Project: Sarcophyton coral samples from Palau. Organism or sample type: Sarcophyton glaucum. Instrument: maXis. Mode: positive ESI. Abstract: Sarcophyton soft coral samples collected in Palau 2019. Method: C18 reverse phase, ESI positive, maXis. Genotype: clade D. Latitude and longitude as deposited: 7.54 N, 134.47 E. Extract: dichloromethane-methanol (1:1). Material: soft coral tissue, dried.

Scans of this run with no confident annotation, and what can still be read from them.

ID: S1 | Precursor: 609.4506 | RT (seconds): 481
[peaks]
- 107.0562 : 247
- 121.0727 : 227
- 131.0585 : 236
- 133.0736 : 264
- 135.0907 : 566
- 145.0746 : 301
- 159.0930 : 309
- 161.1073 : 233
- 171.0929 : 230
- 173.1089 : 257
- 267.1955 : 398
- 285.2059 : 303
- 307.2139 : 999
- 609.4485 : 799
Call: By mass alone: 161.1073 C10H13N2+. Formula: undetermined. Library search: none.

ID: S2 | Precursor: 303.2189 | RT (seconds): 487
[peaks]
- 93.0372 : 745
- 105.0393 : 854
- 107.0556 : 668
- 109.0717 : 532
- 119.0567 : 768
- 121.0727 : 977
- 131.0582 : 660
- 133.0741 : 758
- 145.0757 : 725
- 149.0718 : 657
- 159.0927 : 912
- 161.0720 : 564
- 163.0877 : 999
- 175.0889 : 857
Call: By mass alone: 145.0757 C9H9N2+. Formula: undetermined. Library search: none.

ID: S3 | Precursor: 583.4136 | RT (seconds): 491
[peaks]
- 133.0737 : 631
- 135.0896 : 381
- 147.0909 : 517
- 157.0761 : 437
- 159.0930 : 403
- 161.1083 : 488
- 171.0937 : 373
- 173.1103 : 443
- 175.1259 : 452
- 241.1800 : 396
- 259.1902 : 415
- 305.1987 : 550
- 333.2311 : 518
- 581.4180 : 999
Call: Formula: undetermined. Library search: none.

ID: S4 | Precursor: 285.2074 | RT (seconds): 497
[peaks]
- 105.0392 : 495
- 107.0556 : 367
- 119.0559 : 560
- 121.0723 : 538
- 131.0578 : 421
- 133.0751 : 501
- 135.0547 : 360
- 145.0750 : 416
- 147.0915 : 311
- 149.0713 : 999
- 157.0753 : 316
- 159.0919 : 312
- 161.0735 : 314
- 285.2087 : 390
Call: Formula: undetermined. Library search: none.

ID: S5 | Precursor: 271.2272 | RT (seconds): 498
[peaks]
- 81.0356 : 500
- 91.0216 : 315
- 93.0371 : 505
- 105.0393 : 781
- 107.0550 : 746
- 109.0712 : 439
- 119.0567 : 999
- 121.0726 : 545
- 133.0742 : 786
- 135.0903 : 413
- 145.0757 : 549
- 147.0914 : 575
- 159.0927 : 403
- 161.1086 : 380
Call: Formula: undetermined. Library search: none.

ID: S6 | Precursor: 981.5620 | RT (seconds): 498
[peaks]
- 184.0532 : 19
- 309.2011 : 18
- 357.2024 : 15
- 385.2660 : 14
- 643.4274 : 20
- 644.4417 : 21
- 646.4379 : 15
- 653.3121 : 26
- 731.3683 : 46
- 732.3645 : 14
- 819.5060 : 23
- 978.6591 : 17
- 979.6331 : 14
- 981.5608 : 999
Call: Neutral losses: C6H10O5 to 819.5060. Formula: undetermined. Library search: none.

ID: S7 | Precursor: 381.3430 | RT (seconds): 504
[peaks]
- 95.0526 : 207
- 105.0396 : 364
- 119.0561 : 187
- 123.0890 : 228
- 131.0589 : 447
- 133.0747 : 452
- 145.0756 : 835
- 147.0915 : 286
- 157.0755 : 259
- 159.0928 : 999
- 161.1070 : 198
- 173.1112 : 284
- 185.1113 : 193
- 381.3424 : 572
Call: By mass alone: 161.1070 C10H13N2+, 145.0756 C9H9N2+. Formula: undetermined. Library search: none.

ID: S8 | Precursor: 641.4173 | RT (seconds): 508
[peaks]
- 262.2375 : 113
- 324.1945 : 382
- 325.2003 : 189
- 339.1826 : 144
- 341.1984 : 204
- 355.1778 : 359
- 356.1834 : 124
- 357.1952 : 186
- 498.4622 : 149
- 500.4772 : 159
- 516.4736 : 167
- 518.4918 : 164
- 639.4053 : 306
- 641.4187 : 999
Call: Formula: undetermined. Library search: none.

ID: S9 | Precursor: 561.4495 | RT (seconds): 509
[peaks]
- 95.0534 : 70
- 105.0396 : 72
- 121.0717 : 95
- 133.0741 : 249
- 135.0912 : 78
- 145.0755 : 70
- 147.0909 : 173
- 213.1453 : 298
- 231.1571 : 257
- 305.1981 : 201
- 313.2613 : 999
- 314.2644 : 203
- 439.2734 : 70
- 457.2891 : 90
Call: By mass alone: 145.0755 C9H9N2+, 135.0912 C8H11N2+. Formula: undetermined. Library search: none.

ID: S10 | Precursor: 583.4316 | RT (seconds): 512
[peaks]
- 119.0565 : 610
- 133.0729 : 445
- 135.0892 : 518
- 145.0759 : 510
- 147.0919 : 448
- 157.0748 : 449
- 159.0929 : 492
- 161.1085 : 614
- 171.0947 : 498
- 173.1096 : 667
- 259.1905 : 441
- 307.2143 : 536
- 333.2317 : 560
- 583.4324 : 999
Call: By mass alone: 145.0759 C9H9N2+. Formula: undetermined. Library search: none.

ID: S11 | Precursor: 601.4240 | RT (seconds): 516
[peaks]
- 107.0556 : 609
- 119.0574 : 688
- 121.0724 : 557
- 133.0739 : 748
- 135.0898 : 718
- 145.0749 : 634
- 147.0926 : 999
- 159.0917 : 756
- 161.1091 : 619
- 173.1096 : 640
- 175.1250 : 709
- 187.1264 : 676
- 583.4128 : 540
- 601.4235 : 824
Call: Neutral losses: H2O to 583.4128. Formula: undetermined. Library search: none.

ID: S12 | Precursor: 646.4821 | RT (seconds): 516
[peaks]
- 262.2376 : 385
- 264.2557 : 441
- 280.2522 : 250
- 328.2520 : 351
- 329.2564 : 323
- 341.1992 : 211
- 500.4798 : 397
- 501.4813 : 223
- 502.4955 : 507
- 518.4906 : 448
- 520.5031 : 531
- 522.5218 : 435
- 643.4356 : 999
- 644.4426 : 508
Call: Formula: undetermined. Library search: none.

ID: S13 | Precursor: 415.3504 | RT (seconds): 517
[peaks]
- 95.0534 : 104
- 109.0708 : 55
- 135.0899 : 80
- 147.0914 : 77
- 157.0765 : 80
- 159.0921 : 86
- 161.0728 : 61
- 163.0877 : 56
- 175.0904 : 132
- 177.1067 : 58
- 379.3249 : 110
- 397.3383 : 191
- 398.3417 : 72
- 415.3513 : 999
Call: Neutral losses: H2O to 397.3383. Formula: undetermined. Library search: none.

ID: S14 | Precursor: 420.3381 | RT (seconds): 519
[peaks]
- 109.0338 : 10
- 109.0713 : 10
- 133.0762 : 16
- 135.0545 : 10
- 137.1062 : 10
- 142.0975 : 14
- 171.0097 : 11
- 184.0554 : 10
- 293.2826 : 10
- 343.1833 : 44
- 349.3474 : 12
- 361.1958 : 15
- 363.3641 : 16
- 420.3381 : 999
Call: By mass alone: 142.0975 C6H12N3O+. Formula: undetermined. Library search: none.

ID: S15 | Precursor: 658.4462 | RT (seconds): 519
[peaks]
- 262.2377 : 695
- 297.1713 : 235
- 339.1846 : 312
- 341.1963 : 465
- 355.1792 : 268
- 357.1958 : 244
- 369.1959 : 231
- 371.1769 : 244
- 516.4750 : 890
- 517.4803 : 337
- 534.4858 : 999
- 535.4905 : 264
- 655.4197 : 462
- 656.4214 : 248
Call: Formula: undetermined. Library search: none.

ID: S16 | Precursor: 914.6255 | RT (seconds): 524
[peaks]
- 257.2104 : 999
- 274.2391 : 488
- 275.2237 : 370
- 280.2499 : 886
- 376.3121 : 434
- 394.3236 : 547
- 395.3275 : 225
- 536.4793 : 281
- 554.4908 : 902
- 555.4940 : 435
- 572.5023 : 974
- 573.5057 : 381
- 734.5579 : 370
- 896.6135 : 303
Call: Neutral losses: H2O to 896.6135, C6H12O6 to 734.5579. Formula: undetermined. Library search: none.

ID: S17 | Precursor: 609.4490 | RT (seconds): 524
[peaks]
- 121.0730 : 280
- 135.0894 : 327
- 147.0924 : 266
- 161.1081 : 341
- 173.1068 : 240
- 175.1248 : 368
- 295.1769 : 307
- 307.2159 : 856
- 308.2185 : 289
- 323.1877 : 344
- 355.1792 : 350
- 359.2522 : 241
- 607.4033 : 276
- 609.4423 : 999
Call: Formula: undetermined. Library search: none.

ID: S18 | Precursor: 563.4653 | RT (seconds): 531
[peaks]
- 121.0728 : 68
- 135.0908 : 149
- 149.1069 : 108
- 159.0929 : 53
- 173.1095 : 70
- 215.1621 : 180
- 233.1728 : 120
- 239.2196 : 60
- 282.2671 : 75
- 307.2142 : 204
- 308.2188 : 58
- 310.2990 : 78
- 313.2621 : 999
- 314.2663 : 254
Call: By mass alone: 149.1069 C9H13N2+. Candidate ion formulas, none certain: C30H63N2O7+ (50% of fragment height). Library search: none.

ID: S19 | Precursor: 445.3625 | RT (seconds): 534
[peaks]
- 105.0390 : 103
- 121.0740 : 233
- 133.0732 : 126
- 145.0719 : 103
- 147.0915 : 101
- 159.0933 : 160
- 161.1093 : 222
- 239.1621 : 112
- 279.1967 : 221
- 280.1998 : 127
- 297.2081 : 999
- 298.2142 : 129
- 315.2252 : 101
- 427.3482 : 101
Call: Formula: undetermined. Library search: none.

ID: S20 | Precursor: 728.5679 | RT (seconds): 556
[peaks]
- 95.0523 : 44
- 184.0520 : 88
- 217.1770 : 53
- 239.2211 : 50
- 272.2443 : 49
- 276.2548 : 253
- 277.2614 : 61
- 309.2309 : 161 C18H31NO3+•
- 313.2618 : 999
- 314.2628 : 190
- 530.4859 : 50
- 547.4688 : 95
- 548.4860 : 54
- 726.5704 : 44
Call: A weak lead: HexCer 35:2;O3, C41H77NO9, [M+H]+.

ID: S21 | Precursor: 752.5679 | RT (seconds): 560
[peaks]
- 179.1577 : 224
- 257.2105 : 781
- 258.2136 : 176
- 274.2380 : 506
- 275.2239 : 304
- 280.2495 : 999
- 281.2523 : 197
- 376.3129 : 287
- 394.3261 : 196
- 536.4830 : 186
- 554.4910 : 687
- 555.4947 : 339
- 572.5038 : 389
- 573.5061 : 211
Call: Neutral losses: C6H12O6 to 572.5038. Formula: undetermined. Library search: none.

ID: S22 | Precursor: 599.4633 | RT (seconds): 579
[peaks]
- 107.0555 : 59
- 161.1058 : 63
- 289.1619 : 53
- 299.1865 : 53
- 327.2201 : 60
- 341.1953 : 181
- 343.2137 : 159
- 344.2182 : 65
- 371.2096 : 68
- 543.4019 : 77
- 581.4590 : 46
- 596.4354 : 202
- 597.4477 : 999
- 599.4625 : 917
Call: Candidate ion formulas, none certain: C33H63N2O7+ (44% of fragment height). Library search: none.

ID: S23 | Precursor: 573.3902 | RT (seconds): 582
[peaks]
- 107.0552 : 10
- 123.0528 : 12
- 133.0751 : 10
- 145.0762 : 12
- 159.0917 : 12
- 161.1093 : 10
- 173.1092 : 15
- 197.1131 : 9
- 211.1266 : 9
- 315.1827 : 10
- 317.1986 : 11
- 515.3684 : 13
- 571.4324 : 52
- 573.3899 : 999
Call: By mass alone: 145.0762 C9H9N2+. Formula: undetermined. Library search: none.

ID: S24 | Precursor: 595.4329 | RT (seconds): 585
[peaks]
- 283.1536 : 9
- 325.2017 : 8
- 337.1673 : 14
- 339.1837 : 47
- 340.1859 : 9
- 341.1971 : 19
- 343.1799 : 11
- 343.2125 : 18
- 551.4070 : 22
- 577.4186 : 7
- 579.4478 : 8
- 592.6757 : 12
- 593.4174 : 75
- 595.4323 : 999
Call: Candidate ion formulas, none certain: C33H59N2O7+ (50% of fragment height). Top candidate: [M+H]+ of C33H58N2O7. Assuming C33H59N2O7+: fragments: 551.4070 C31H55N2O6+, 343.2125 C18H31O6+, 341.1971 C18H29O6+, 325.2017 C18H29O5+, 283.1536 C15H23O5+. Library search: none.

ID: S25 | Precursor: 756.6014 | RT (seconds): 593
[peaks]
- 184.0511 : 94
- 247.2249 : 65
- 259.2267 : 237 C15H31O3+
- 276.2540 : 999 C15H34NO3+
- 277.2579 : 280
- 294.2677 : 141
- 300.2767 : 202
- 396.3397 : 146 C28H44O+•
- 558.5211 : 259
- 559.5275 : 155 C34H71O5+
- 560.5381 : 82 C37H70NO2+
- 576.5323 : 169
- 577.5388 : 88
- 738.5920 : 100
Call: Best ion formula, uncertain: C43H82NO9+. This scan alone may not settle the call.

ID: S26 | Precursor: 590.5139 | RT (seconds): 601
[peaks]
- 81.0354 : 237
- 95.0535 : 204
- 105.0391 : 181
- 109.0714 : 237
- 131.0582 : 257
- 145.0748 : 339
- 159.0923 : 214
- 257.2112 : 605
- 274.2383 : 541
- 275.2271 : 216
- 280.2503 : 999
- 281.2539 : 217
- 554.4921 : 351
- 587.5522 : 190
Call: Neutral losses: 2 H2O to 554.4921. Formula: undetermined. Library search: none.

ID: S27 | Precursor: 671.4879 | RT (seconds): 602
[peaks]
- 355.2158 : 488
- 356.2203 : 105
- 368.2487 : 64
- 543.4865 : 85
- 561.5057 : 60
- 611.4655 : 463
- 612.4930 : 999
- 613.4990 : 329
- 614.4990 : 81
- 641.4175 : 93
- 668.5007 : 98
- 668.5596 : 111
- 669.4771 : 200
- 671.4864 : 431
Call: Composition C39H68NaO7+; not identified further.

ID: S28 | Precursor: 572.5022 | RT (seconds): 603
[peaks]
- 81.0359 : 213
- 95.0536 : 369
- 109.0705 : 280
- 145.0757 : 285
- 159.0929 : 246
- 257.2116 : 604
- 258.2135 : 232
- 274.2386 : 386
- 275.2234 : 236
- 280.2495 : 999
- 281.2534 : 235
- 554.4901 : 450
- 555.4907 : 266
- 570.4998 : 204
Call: Neutral losses: H2O to 554.4901. By mass alone: 145.0757 C9H9N2+. Formula: undetermined. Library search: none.

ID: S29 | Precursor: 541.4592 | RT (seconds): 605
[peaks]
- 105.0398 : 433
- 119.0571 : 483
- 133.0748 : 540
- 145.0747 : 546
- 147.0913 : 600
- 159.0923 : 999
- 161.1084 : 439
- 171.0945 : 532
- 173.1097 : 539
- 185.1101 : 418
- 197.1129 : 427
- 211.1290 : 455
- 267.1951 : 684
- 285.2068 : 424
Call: Formula: undetermined. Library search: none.
